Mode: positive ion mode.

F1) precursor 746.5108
++++, >50%: 746.511 [C43H73NO7P+ (precursor)]
+++, 15-50%: 164.010 [C4H7NO4P+],385.274,601.520 [C39H69O4+],602.521,609.528 [C41H69O3+],703.471 [C41H68O7P+ (loss of C2H5N)]
++, 4-15%: 87.045 [C4H7O2+],120.966,279.270 [C19H35O+],306.278,364.266,417.234,463.222,583.511 [C39H67O3+],603.523,605.487,607.500,610.540,703.398,704.466 [C40H67NO7P+ (loss of C3H6)],743.550
-> Best ion formula, uncertain: C43H73NO7P+. This scan alone may not settle the call. (p = 0.59). Retention 706 s.

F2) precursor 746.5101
++++, >50%: 746.510 [C41H74NNaO7P+ (precursor)]
+++, 15-50%: 164.010,601.524,602.519,605.484,609.524 [C39H70NaO3+],703.468 [C39H69NaO7P+ (loss of C2H5N)],704.465 [C38H68NNaO7P+ (loss of C3H6)],743.543
++, 4-15%: 120.965,203.180 [C15H23+],364.263,385.274 [C25H37O3+],386.282,463.227,583.506 [C37H68NaO3+],603.528,607.504,610.534,705.471,742.544,744.536
-> Best ion formula, uncertain: C41H74NNaO7P+. (p = 0.58). Retention 705 s.

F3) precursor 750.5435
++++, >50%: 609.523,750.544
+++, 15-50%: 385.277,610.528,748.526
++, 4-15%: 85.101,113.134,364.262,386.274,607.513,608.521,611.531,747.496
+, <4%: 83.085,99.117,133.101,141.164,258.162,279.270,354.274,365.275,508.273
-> Ion formula C43H77NO7P+; adduct and structure open. Retention 699 s.

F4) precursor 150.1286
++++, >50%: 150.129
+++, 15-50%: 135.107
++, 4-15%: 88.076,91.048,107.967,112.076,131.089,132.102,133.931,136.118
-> Best ion formula, uncertain: C10H16N+. This scan alone may not settle the call. Retention 695 s.

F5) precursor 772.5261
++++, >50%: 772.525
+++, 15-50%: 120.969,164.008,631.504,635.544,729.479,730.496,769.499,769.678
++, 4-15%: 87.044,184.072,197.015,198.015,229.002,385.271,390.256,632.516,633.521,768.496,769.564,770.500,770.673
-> Best ion formula, uncertain: C43H76NNaO7P+. Retention 715 s.

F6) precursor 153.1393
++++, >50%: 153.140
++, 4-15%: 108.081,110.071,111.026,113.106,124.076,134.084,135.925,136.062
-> Best ion formula, uncertain: C9H17N2+. This scan alone may not settle the call. Retention 692 s.

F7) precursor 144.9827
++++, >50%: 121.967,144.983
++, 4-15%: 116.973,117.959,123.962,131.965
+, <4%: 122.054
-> Reads as inorganic or metal-containing ion. (p = 0.80). Retention 693 s.

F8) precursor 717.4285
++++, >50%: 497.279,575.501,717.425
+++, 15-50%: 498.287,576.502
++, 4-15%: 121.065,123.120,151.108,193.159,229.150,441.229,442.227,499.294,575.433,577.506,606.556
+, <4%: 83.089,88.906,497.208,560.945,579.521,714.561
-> Fragments with one fitting formula: 151.108 C5H15N2O3+, 121.065 C8H9O+. Retention 696 s.

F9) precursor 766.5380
++++, >50%: 625.522 [C41H69O4+],766.536 [C43H77NO8P+ (precursor)]
+++, 15-50%: 164.010 [C4H7NO4P+],623.502,626.525,763.009,763.490,764.524
++, 4-15%: 124.936,184.076 [C12H10NO+],185.991,203.180 [C15H23+],213.007,313.276 [C19H37O3+],601.491,601.527,624.519,721.469,725.445,762.524,764.010,764.168
-> Best ion formula, uncertain: C43H77NO8P+. (p = 0.79). Retention 709 s.

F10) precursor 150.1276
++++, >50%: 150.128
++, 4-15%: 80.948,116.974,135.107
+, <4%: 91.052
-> Best ion formula, uncertain: C10H16N+. This scan alone may not settle the call. Retention 697 s.

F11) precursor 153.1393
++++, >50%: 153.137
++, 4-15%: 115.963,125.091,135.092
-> Best ion formula, uncertain: C9H17N2+. Retention 681 s.

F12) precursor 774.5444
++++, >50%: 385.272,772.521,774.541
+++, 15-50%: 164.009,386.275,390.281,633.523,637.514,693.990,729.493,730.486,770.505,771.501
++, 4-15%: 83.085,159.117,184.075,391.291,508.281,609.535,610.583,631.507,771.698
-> Ion formula C45H77NO7P+; adduct and structure open. Retention 699 s.

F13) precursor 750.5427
++++, >50%: 609.527 [C41H69O3+],750.545 [C43H77NO7P+ (precursor)]
+++, 15-50%: 364.258,385.274 [C25H37O3+],610.531,747.517,748.530
++, 4-15%: 85.100,95.087,113.133 [C8H17+],117.071 [C9H9+],203.180 [C15H23+],279.268 [C19H35O+],354.284,386.281 [C21H41NO3P+],508.290,607.510,608.507 [C40H66NO3+],692.506 [C40H71NO6P+ (loss of C3H6O)],704.471
+, <4%: 127.146,611.533
-> Probably PE O-38:6, C43H76NO7P, as [M+H]+. (p = 0.79). Retention 702 s.

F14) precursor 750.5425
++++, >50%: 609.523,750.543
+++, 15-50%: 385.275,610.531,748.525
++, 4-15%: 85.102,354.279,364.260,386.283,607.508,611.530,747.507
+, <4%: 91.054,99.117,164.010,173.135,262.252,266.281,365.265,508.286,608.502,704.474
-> Best ion formula, uncertain: C43H77NO7P+. Retention 701 s.

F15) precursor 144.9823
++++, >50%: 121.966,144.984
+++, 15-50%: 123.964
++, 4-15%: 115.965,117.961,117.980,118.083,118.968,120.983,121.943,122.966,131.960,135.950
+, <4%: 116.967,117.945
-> Reads as inorganic or metal-containing ion. (p = 0.80). Retention 691 s.

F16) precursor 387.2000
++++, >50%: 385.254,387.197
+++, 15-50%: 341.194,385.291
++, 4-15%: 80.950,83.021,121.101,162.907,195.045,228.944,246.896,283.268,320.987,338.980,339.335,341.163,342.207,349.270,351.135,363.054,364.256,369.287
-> Losses from the precursor: CH2O2 to 341.194. Fragments with one fitting formula: 121.101 C9H13+. Retention 709 s.

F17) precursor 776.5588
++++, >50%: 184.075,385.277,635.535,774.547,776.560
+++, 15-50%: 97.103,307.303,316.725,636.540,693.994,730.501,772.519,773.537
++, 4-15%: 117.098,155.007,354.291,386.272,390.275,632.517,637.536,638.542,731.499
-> Best ion formula, uncertain: C45H79NO7P+. This scan alone may not settle the call. Retention 709 s.

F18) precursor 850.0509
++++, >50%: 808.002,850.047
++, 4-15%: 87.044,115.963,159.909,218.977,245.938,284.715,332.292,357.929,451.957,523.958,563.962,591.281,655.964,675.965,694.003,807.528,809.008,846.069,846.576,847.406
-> Losses from the precursor: C3H6 to 808.002. Fragments with one fitting formula: 87.044 C4H7O2+. Retention 691 s.

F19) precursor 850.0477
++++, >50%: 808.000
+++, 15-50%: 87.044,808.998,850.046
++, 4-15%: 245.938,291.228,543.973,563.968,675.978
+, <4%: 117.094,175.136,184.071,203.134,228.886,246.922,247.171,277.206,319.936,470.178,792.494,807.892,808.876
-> Losses from the precursor: C3H6 to 808.000. Fragments with one fitting formula: 87.044 C4H7O2+. Retention 684 s.

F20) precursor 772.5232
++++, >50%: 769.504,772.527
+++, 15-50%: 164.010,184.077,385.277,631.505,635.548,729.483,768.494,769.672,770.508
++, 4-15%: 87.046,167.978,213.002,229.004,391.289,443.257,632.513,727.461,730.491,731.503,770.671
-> Best ion formula, uncertain: C43H76NNaO7P+. This ion alone may not settle the call. Retention 712 s.

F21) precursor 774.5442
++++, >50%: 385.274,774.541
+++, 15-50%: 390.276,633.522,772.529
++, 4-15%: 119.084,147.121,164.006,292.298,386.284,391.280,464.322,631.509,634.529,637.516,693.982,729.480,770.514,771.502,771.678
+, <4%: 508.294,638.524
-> Ion C45H77NO7P+, likely [M+H]+ of C45H76NO7P; structure open. Retention 697 s.

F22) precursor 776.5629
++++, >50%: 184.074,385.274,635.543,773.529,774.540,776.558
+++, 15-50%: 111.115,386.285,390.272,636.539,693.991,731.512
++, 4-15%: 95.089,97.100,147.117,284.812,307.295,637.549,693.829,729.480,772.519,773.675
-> Best ion formula, uncertain: C45H79NO7P+. Retention 710 s.

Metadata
Organism or sample type: Mus musculus
Acquired on: Bruker impact HD (Q-TOF)
Preparation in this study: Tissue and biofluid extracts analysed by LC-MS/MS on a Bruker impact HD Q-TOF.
This injection: time: embryonic day 17.5; treatment: saline (vehicle control); material: maternal brain
Data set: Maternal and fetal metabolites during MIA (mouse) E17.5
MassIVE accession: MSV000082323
